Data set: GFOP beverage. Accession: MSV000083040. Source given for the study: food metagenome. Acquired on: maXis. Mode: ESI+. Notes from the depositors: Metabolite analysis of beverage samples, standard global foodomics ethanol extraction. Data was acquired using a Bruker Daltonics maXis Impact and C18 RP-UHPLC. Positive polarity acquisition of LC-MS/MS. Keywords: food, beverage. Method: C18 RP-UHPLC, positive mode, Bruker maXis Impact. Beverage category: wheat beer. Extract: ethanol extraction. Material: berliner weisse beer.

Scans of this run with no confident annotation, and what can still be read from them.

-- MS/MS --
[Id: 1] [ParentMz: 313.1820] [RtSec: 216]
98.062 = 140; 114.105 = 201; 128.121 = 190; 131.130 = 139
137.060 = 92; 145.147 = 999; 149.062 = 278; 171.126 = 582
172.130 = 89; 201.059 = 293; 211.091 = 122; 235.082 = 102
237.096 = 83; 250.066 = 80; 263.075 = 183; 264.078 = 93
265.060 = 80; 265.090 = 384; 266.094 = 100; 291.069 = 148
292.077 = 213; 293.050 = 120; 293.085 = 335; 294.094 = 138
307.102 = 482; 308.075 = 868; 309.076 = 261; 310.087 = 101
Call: Low-mass fragments fit 131.130 C5H15N4+. Formula: undetermined. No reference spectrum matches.

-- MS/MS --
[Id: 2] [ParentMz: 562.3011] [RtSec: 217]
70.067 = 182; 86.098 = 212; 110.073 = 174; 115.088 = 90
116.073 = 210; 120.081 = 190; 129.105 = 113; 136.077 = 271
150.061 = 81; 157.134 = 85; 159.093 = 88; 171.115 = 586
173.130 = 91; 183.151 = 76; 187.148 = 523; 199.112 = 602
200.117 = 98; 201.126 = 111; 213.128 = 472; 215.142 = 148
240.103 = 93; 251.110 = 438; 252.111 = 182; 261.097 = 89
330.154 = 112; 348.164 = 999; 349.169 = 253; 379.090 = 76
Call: Low-mass fragments fit 120.081 C8H10N+, 86.098 C5H12N+, 70.067 C4H8N+. Commonly read as 120.081 (phenylalanine immonium), 86.098 (leucine or isoleucine immonium), 70.067 (proline immonium), though other structures fit. Formula: undetermined. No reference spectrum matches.

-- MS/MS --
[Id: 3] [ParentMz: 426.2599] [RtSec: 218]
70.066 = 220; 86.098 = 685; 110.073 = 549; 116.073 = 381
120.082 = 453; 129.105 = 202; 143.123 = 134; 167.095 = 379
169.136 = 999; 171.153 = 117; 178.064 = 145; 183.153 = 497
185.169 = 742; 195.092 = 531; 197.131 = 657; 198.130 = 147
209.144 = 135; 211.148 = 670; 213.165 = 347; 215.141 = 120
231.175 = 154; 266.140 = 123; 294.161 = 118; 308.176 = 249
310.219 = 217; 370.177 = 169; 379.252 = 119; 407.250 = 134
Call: Low-mass fragments fit 86.098 C5H12N+, 70.066 C4H8N+. Commonly read as 86.098 (leucine or isoleucine immonium), 70.066 (proline immonium), though other structures fit. Formula: undetermined. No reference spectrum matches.

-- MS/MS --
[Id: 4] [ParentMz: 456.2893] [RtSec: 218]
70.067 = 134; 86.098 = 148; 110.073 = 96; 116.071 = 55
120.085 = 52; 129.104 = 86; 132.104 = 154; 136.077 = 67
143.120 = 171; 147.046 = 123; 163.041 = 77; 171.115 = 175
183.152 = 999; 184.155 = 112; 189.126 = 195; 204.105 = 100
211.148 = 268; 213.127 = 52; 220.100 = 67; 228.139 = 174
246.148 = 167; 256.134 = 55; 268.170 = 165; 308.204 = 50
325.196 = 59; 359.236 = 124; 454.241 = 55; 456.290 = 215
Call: Low-mass fragments fit 129.104 C6H13N2O+, 116.071 C5H10NO2+, 86.098 C5H12N+. Formula: undetermined. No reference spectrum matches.

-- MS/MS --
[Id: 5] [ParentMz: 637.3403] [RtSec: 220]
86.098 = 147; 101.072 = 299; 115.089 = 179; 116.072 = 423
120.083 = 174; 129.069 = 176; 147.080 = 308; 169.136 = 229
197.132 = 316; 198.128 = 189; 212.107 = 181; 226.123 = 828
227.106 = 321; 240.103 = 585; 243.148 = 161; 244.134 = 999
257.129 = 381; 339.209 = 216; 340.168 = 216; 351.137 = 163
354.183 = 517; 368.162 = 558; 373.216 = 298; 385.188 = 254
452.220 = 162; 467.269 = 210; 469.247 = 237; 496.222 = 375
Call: Low-mass fragments fit 116.072 C5H10NO2+, 101.072 C4H9N2O+, 86.098 C5H12N+. Formula: undetermined. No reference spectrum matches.

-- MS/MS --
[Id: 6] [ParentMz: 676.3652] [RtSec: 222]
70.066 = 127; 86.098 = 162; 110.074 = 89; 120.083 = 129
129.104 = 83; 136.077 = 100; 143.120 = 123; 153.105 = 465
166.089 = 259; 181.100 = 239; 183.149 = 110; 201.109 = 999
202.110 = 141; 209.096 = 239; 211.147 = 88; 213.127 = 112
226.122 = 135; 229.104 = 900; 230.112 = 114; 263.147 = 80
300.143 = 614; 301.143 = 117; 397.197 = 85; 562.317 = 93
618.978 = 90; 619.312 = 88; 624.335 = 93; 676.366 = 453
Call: Ion formula probably C32H50N7O9+. Another ion of the same compound would help confirm this.
Peak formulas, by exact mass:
  m/z 70.066 C4H8N+
  m/z 136.077 C8H10NO+
  m/z 181.100 C14H13+
  m/z 183.149 C10H19N2O+
  m/z 201.109 C6H13N6O2+
  m/z 209.096 C15H13O+
  m/z 211.147 C16H19+
  m/z 213.127 C15H17O+
  m/z 226.122 C15H16NO+
  m/z 619.312 C29H43N6O9+
  m/z 624.335 C28H46N7O9+
  m/z 676.366 precursor

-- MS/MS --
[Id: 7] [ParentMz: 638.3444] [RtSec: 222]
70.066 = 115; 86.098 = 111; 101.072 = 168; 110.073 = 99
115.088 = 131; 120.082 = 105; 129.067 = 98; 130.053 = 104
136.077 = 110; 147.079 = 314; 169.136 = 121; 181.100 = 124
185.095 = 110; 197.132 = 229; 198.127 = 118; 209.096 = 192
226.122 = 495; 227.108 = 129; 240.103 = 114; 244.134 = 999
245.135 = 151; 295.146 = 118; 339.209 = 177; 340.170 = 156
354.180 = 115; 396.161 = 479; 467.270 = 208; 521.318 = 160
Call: Low-mass fragments fit 115.088 C5H11N2O+, 101.072 C4H9N2O+, 86.098 C5H12N+, 70.066 C4H8N+. Formula: undetermined. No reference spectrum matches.

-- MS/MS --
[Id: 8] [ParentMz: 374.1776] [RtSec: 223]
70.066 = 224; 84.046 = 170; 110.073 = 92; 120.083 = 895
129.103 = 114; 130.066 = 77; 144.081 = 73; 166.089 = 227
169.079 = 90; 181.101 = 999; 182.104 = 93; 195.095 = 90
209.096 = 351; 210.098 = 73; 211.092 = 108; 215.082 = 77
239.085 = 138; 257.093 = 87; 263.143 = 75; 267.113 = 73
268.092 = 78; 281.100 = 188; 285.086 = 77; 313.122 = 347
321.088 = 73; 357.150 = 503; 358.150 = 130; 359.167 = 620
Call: Losses from the precursor: NH3 to 357.150. Low-mass fragments fit 144.081 C10H10N+, 70.066 C4H8N+. Commonly read as 70.066 (proline immonium), though other structures fit. Formula: undetermined. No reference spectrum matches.

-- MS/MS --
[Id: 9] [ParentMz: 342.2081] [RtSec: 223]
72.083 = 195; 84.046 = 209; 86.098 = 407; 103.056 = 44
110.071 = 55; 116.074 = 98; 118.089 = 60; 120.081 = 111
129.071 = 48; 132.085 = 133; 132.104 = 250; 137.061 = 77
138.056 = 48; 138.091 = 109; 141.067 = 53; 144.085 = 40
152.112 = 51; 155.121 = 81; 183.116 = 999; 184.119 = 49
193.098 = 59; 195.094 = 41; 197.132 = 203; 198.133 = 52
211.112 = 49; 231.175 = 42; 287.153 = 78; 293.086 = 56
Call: Ion formula probably C21H28NO3+.
Peak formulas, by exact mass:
  m/z 120.081 C8H10N+
  m/z 129.071 C10H9+
  m/z 137.061 C8H9O2+
  m/z 138.056 C7H8NO2+
  m/z 138.091 C8H12NO+
  m/z 183.116 C14H15+
  m/z 197.132 C15H17+
  m/z 211.112 C15H15O+
  m/z 231.175 C16H23O+

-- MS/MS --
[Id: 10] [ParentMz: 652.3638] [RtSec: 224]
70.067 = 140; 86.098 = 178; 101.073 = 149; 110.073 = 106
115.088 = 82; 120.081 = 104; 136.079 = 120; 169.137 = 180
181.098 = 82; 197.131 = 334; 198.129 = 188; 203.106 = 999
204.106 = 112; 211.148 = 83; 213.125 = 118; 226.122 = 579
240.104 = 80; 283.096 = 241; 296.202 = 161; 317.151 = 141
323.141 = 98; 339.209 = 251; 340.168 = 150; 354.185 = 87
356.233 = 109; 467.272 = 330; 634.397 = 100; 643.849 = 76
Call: Low-mass fragments fit 115.088 C5H11N2O+, 86.098 C5H12N+, 70.067 C4H8N+. Commonly read as 86.098 (leucine or isoleucine immonium), though other structures fit. Formula: undetermined. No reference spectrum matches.

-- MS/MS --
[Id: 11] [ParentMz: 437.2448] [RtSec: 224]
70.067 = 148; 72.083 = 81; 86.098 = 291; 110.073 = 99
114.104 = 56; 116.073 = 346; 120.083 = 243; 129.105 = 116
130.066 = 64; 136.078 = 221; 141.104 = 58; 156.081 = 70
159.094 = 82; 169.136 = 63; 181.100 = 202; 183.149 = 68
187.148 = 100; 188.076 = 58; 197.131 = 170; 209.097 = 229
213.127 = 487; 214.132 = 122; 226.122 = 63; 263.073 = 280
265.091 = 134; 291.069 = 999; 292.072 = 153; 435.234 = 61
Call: Low-mass fragments fit 156.081 C11H10N+, 141.104 C7H13N2O+, 130.066 C9H8N+, 86.098 C5H12N+, 70.067 C4H8N+. Commonly read as 86.098 (leucine or isoleucine immonium), though other structures fit. Formula: undetermined. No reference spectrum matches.

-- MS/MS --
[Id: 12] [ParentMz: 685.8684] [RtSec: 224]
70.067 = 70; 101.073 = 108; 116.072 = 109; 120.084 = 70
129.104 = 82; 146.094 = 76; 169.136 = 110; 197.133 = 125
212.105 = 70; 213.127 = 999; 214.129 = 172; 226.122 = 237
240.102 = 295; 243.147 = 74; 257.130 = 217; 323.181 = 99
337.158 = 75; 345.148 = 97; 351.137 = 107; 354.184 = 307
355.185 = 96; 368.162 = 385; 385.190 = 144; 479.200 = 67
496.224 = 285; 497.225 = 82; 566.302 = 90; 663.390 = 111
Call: Low-mass fragments fit 116.072 C5H10NO2+. Formula: undetermined. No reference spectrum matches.

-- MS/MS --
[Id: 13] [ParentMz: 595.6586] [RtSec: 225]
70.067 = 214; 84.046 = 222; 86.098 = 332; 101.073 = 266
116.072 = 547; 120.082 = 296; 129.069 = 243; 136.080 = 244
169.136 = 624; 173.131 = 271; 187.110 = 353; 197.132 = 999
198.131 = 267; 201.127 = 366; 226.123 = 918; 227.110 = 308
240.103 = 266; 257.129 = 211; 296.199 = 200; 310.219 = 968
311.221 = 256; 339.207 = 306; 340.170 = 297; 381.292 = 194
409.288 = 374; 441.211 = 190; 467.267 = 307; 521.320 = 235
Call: Low-mass fragments fit 84.046 C4H6NO+. Commonly read as 84.046 (glutamate or glutamine fragment), though other structures fit. Formula: undetermined. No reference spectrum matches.

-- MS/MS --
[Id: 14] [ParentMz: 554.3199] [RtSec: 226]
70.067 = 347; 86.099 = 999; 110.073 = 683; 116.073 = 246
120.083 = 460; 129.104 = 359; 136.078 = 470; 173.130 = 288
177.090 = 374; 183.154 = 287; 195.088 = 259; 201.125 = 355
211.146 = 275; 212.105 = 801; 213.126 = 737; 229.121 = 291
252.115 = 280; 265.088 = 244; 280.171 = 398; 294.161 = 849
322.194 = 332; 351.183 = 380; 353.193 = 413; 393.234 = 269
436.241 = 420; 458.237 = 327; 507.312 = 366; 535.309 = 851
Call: Low-mass fragments fit 129.104 C6H13N2O+. Formula: undetermined. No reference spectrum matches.

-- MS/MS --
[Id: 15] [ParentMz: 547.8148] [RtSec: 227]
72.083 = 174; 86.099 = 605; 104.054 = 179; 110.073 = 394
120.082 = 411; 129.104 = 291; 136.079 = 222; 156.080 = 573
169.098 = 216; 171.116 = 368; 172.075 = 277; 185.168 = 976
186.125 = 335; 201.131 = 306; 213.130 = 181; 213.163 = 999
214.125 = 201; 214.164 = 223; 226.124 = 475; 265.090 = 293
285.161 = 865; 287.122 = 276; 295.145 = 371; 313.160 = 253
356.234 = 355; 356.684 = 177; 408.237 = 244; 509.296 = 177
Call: Low-mass fragments fit 129.104 C6H13N2O+. Formula: undetermined. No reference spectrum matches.
